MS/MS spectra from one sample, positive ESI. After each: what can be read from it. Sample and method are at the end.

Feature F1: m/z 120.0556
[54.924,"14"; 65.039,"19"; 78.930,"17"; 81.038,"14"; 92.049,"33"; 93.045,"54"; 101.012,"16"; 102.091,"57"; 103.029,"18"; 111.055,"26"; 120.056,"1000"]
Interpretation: Likely formula C6H5N3 ([M+H]+, ion C6H6N3+). Eluted at 297 s.

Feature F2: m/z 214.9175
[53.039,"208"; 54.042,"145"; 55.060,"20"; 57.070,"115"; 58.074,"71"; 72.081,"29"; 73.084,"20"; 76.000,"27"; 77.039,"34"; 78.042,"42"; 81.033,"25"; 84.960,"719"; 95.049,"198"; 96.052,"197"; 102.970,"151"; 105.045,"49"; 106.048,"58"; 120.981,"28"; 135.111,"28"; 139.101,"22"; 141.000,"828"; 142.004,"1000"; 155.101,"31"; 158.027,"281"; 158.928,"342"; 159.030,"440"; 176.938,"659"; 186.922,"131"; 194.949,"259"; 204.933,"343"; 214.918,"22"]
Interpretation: Mass differences fit CO to 186.922. No formula scored well. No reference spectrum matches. Eluted at 300 s.

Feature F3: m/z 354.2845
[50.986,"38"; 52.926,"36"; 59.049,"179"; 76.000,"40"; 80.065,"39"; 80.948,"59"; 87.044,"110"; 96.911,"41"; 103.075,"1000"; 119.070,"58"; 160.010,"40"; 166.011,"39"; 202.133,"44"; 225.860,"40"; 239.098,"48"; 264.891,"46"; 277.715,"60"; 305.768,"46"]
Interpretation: Fragments with one fitting formula: 119.070 C5H11O3+, 103.075 C5H11O2+, 87.044 C4H7O2+, 59.049 C3H7O+. No formula scored well. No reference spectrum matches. Eluted at 300 s.

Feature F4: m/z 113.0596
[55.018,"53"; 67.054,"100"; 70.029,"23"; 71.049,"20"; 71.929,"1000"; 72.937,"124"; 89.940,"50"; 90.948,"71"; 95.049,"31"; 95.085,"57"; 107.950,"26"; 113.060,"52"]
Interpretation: Likely formula C6H8O2 ([M+H]+, ion C6H9O2+). Some main peaks are unassigned, so the spectrum may be mixed. Eluted at 304 s.

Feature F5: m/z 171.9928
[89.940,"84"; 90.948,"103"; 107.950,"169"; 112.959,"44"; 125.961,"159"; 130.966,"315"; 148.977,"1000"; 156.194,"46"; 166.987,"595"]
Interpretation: Reads as inorganic or metal-containing ion. Eluted at 310 s.

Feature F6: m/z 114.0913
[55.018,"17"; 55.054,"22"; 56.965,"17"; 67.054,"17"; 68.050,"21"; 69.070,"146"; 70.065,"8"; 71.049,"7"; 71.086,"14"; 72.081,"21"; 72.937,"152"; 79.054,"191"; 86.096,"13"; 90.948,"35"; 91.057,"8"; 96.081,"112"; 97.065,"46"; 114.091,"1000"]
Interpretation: [M+H]+ of C6H11NO; best candidate, uncertain: Caprolactam, OC1=NCCCCC1. Eluted at 311 s.
Possible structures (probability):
  0.66 Caprolactam, OC1=NCCCCC1 as [M+H]+
  0.04 Aminocaproic acid, NCCCCCC(=O)O as [M+H-H2O]+
  0.30 none of these
Peak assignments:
  114.091 precursor
  97.065 C6H9O+
  96.081 C6H10N+
  86.096 C5H12N+
  79.054 C6H7+
  72.081 C4H10N+
  71.086 C5H11+
  69.070 C5H9+
  68.050 C4H6N+
  67.054 C5H7+
  55.054 C4H7+
  55.018 C3H3O+

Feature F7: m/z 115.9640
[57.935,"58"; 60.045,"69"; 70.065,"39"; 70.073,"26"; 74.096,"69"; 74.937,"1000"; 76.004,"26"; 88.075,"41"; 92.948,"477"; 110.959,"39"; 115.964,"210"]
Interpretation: Reads as inorganic or metal-containing ion. Eluted at 312 s.

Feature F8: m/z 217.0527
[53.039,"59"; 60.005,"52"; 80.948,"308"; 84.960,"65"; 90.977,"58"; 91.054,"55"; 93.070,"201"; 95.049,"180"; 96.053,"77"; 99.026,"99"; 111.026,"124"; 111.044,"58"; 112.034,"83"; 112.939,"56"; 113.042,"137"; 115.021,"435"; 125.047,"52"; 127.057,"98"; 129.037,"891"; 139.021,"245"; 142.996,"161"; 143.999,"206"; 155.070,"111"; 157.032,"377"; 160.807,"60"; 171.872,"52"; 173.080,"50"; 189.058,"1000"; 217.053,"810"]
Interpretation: Likely formula C9H12O4S ([M+H]+, ion C9H13O4S+). Eluted at 313 s.
Peak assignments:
  217.053 precursor
  189.058 C8H13O3S+
  173.080 C8H13O4+
  157.032 C7H9O2S+
  155.070 C8H11O3+
  139.021 C7H7OS+
  129.037 C6H9OS+
  127.057 C7H11S+
  115.021 C5H7OS+
  113.042 C6H9S+
  111.044 C6H7O2+
  111.026 C6H7S+
  99.026 C5H7S+
  95.049 C6H7O+
  93.070 C7H9+
  91.054 C7H7+
  53.039 C4H5+

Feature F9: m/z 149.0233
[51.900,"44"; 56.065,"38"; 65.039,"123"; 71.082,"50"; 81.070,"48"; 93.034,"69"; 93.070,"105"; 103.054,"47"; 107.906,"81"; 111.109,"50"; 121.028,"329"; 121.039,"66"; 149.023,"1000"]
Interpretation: The ion is C8H5O3+. Eluted at 314 s.

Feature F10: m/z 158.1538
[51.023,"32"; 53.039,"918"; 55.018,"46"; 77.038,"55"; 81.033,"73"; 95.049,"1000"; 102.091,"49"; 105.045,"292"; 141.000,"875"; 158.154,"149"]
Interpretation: Best ion formula, uncertain: C9H20NO+. Some main peaks are unassigned, so the spectrum may be mixed. Eluted at 317 s.

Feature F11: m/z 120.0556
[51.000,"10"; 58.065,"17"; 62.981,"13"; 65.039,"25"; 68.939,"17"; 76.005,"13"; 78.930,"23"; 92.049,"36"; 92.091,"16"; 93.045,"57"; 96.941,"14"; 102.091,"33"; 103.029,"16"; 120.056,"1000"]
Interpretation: Likely formula C6H5N3 ([M+H]+, ion C6H6N3+). Eluted at 318 s.

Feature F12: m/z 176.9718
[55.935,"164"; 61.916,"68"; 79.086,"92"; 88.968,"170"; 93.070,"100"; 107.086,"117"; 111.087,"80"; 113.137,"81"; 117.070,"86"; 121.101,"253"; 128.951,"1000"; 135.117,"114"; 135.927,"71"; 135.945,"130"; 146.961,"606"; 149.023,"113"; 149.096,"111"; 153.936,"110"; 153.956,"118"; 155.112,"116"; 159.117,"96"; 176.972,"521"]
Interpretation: Reads as inorganic or metal-containing ion. Eluted at 319 s.

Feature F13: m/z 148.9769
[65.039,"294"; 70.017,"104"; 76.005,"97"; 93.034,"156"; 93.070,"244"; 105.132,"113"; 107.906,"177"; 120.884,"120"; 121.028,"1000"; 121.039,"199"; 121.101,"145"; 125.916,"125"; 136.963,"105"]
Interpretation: No formula scored well. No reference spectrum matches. Eluted at 323 s.

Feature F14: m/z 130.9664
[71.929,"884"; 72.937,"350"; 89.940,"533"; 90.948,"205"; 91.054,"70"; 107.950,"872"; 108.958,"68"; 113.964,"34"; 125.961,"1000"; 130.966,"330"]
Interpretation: Reads as inorganic or metal-containing ion. Eluted at 324 s.

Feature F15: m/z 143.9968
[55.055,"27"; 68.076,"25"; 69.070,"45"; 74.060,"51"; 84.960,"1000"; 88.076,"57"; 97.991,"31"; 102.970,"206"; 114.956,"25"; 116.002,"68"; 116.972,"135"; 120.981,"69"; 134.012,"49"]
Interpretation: Reads as inorganic or metal-containing ion. Eluted at 325 s.

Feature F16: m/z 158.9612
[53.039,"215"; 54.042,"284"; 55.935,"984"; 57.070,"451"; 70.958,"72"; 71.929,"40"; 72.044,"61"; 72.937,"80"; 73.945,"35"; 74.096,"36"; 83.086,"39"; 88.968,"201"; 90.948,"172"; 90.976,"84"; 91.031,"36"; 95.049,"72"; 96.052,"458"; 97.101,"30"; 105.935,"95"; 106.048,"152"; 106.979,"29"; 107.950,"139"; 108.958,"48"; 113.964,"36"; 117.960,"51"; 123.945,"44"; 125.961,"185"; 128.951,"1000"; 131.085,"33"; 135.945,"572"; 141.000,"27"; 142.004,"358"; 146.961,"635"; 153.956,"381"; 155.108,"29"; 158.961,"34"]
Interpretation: Reads as inorganic or metal-containing ion. Eluted at 326 s.

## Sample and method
Organism or sample type: Bacteroides thetaiotaomicron
Study design: Gut bacterium Bacteroides thetaiotaomicron was grown with alkyne-labelled palmitic acid to trace its sphingolipids to mouse host tissues. Wild-type and a sphingolipid-null mutant were compared for lipid transfer and effects on skin. These runs are bacterial culture MS analyses with isotope-labelled and alkyne-labelled precursors.
Preparation in this study: Bacterial cultures grown anaerobically in minimal medium with alkyne palmitic acid or 13C-labelled precursors; lipids analysed by LC-MS/MS on Q Exactive HF (ddMS2) and TSQ Quantis (PRM), positive mode.
Sample: strain: VPI-5482; method: positive mode, data-dependent MS2; treatment: alkyne palmitic acid; genotype: wild type
Data set: Labeled B. thetaiotaomicron sphingolipids and host systems
MassIVE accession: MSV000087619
